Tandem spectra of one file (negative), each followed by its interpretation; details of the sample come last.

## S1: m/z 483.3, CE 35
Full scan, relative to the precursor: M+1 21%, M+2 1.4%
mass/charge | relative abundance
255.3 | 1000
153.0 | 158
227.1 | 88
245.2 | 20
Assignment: Best ion formula, uncertain: C22H44O9P-. This scan alone may not settle the call. Elutes at 41.1 min.

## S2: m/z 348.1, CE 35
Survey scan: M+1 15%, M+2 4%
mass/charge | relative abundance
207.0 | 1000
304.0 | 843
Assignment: [M-H]- of C16H19N3O4S; a weak lead is Ampicillin, CC1(C)SC2C(NC(=O)C(N)c3ccccc3)C(=O)N2C1C(=O)O or something close to it. This scan alone may not settle the call. Elutes at 41.1 min.
Ranked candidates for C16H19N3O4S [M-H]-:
Ampicillin, CC1(C)SC2C(NC(=O)C(N)c3ccccc3)C(=O)N2C1C(=O)O 0.68
Penicillin T, CC1(C)SC2C(NC(=O)Cc3ccc(N)cc3)C(=O)N2C1C(=O)O 0.03
something else 0.29

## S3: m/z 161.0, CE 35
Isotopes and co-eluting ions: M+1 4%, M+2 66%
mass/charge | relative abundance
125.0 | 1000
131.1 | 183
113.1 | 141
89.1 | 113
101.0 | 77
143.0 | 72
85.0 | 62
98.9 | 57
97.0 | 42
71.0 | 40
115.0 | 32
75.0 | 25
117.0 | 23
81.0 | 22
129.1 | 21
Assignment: Best ion formula, uncertain: C6H3Cl2O-. This scan alone may not settle the call. Elutes at 41.2 min.

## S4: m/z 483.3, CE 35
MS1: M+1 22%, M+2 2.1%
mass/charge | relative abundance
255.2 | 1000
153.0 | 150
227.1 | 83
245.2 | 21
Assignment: C22H44O9P-; most likely C22H45O9P as [M-H]-. No structure assigned. Elutes at 41.2 min.

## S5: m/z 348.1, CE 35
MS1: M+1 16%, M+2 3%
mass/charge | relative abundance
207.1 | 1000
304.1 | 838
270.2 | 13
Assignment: [M-H]- of C16H19N3O4S; a weak lead is Ampicillin, CC1(C)SC2C(NC(=O)C(N)c3ccccc3)C(=O)N2C1C(=O)O or something close to it. This scan alone may not settle the call. Elutes at 41.2 min.
Ranked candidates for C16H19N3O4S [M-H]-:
Ampicillin, CC1(C)SC2C(NC(=O)C(N)c3ccccc3)C(=O)N2C1C(=O)O 0.68
Penicillin T, CC1(C)SC2C(NC(=O)Cc3ccc(N)cc3)C(=O)N2C1C(=O)O 0.03
something else 0.29

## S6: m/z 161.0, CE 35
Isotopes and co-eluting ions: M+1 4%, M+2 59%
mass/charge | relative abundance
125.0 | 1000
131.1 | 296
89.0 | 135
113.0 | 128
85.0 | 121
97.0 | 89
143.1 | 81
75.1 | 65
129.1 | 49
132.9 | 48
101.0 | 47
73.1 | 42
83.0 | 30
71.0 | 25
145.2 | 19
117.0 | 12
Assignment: Best ion formula, uncertain: C6H3Cl2O-. This scan alone may not settle the call. Elutes at 41.2 min.

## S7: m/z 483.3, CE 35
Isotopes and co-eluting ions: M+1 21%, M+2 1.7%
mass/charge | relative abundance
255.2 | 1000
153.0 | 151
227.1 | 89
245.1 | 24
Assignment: A weak lead: LPG 16:0, C22H45O9P, [M-H]-. This scan alone may not settle the call. Elutes at 41.2 min.

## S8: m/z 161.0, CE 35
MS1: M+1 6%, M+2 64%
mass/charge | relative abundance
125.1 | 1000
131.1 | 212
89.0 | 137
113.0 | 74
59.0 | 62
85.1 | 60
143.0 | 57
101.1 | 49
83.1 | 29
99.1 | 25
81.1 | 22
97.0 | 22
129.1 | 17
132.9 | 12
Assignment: Best ion formula, uncertain: C6H3Cl2O-. This scan alone may not settle the call. Elutes at 41.2 min.

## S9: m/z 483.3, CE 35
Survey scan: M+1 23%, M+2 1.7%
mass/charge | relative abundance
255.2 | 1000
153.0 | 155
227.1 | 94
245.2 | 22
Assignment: Best ion formula, uncertain: C22H44O9P-. This scan alone may not settle the call. Elutes at 41.2 min.

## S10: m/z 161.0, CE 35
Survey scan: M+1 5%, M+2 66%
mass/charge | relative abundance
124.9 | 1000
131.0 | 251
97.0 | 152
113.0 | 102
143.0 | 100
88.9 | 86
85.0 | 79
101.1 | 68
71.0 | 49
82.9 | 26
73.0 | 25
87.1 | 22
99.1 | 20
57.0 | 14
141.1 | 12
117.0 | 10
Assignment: Best ion formula, uncertain: C6H3Cl2O-. This scan alone may not settle the call. Elutes at 41.2 min.

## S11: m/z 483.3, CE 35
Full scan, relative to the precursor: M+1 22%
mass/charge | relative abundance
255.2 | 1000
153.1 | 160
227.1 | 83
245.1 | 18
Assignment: A weak lead: LPG 16:0, C22H45O9P, [M-H]-. This scan alone may not settle the call. Elutes at 41.3 min.

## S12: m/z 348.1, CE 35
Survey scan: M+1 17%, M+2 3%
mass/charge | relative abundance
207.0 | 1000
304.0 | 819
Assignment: [M-H]- of C16H19N3O4S; a weak lead is Ampicillin, CC1(C)SC2C(NC(=O)C(N)c3ccccc3)C(=O)N2C1C(=O)O or something close to it. This scan alone may not settle the call. Elutes at 41.3 min.
Ranked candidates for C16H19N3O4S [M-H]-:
Ampicillin, CC1(C)SC2C(NC(=O)C(N)c3ccccc3)C(=O)N2C1C(=O)O 0.68
Penicillin T, CC1(C)SC2C(NC(=O)Cc3ccc(N)cc3)C(=O)N2C1C(=O)O 0.03
something else 0.29

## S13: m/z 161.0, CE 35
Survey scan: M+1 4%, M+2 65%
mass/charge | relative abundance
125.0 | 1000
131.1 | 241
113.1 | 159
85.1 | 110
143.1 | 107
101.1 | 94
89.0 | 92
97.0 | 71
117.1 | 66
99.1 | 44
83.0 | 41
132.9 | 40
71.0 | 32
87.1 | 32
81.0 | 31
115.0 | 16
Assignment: Best ion formula, uncertain: C6H3Cl2O-. May be an in-source fragment. Elutes at 41.3 min.

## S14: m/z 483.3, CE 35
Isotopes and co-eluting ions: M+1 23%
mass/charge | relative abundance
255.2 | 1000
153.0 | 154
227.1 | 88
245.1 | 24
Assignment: Best ion formula, uncertain: C22H44O9P-. This scan alone may not settle the call. Elutes at 41.3 min.

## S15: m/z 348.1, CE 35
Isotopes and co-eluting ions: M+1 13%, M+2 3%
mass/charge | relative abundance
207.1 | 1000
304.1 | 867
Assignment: [M-H]- of C16H19N3O4S; a weak lead is Ampicillin, CC1(C)SC2C(NC(=O)C(N)c3ccccc3)C(=O)N2C1C(=O)O or something close to it. This scan alone may not settle the call. Elutes at 41.3 min.
Ranked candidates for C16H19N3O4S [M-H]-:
Ampicillin, CC1(C)SC2C(NC(=O)C(N)c3ccccc3)C(=O)N2C1C(=O)O 0.56
CC1(C)SC2CN(NC(=O)Cc3ccccc3)C(=O)N2C1C(=O)O 0.06
Penicillin T, CC1(C)SC2C(NC(=O)Cc3ccc(N)cc3)C(=O)N2C1C(=O)O 0.06
cephradine, CC1=C(C(=O)O)N2C(=O)C(NC(=O)C(N)C3=CCC=CC3)C2SC1 0.04
something else 0.28

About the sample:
Listed for the study as a whole: Jatropha curcas, blank sample
Mass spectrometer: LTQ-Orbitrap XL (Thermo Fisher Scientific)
Sample metadata: tissue: fruit; dev stage: stage 4; organism: Jatropha curcas; isolate: KDRI2022_SE15_JC0004
Project: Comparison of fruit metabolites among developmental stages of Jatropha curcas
